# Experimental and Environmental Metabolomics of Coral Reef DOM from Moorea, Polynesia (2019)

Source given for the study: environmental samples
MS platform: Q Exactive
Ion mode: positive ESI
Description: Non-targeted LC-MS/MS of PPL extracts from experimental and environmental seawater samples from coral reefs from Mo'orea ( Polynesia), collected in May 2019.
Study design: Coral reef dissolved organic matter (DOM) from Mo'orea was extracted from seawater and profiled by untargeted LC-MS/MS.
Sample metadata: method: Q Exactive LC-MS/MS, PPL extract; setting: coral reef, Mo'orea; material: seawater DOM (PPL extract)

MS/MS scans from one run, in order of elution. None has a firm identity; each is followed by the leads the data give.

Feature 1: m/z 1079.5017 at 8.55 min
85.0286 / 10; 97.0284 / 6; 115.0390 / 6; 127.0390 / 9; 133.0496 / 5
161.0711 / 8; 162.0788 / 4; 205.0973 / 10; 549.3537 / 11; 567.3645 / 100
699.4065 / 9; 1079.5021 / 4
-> Small ions: 127.0390 C6H7O3+, 115.0390 C5H7O3+, 97.0284 C5H5O2+, 85.0286 C4H5O2+.

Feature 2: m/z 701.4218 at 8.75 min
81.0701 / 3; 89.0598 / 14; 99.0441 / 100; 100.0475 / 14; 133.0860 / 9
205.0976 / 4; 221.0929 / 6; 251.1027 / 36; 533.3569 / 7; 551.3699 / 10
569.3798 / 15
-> Formula candidates: C35H61N2O12+, score 0.33. Losses from the precursor: C5H8O4 to 569.3798. Small ions: 133.0860 C6H13O3+, 99.0441 C5H7O2+, 89.0598 C4H9O2+.

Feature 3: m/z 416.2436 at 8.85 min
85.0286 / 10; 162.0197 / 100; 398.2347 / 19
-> Formula candidates: C19H39NNaO5S+, score 0.16. Small ions: 85.0286 C4H5O2+.

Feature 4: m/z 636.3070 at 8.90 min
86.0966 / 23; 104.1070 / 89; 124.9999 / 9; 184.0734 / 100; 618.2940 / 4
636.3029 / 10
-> Small ions: 104.1070 C5H14NO+, 86.0966 C5H12N+. Possible markers: 104.1070 (choline).

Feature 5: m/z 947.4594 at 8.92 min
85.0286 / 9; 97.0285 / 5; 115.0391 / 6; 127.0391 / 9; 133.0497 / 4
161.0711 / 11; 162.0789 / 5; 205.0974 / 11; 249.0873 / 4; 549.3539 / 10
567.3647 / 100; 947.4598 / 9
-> Small ions: 127.0391 C6H7O3+, 115.0391 C5H7O3+, 85.0286 C4H5O2+.

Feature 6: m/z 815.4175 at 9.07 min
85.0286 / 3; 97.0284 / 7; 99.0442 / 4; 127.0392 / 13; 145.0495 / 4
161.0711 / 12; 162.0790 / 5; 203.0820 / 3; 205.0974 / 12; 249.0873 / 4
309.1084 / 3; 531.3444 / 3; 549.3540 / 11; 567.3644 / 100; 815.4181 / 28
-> Small ions: 127.0392 C6H7O3+, 97.0284 C5H5O2+.

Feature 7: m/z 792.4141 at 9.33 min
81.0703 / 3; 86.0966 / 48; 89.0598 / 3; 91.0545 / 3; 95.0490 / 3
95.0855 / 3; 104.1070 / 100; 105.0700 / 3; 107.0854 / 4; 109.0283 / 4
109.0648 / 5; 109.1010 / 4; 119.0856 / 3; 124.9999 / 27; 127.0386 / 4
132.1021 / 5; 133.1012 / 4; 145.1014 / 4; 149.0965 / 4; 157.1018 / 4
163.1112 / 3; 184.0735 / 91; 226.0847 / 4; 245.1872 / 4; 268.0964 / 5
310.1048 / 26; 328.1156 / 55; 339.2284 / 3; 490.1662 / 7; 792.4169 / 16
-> Small ions: 132.1021 C6H14NO2+, 109.0648 C7H9O+, 104.1070 C5H14NO+, 86.0966 C5H12N+. Possible markers: 104.1070 (choline).

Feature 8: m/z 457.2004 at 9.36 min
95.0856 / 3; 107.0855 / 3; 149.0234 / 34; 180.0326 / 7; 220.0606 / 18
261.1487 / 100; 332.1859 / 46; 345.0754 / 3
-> Formula candidates: C21H33N2O7S+, score 0.66. If C21H33N2O7S+: peaks explained: 332.1859 C19H26NO4+, 261.1487 C16H21O3+, 220.0606 C11H10NO4+, 180.0326 C5H10NO4S+, 149.0234 C8H5O3+.
